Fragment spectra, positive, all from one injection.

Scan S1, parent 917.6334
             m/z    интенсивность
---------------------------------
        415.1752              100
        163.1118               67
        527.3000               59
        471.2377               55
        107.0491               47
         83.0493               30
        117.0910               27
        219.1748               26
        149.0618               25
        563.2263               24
No annotation. RT = 6.0 min

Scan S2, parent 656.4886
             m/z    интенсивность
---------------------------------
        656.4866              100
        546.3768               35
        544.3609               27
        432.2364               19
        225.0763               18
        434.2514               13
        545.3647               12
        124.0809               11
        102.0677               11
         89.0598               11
Unknown. RT = 6.8 min

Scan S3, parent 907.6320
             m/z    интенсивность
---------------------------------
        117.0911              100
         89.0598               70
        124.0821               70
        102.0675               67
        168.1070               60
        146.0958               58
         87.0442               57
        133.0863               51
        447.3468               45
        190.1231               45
Not annotated. RT = 6.7 min

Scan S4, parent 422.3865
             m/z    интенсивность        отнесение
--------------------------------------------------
         89.0598              100
        195.1230               66       C8H19O5+
        133.0862               40
         85.1014               39         C6H13+
        271.2674               20
        109.1025               18
         81.0707                9          C6H9+
        140.0719                9
        405.3640                8
        107.0712                7       C4H11O3+
[M+NH4]+ of C23H48O5; a weak lead is 2-[2-[2-(2-pentadecoxyethoxy)ethoxy]ethoxy]ethanol, CCCCCCCCCCCCCCCOCCOCCOCCOCCO or something close to it. Class: Organooxygen compounds. RT = 5.8 min.
Chance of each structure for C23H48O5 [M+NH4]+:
2-[2-[2-(2-pentadecoxyethoxy)ethoxy]ethoxy]ethanol, CCCCCCCCCCCCCCCOCCOCCOCCOCCO 0.52
not listed 0.48

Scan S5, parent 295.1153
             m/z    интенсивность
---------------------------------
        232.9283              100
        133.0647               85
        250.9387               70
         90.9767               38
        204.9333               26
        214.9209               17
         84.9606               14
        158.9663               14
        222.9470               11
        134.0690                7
Tentative composition C13H20NaO6+. The call may need more than this one scan. Some main peaks are unassigned, so the spectrum may be mixed. RT = 4.8 min

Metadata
Species: Zea mays with Bacillus subtilis
Acquired on: Q-Exactive
Preparation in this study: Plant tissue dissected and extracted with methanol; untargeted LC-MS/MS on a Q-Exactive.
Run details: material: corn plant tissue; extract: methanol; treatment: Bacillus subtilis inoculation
Data set: Corn-Bacillus Interaction V
Keywords: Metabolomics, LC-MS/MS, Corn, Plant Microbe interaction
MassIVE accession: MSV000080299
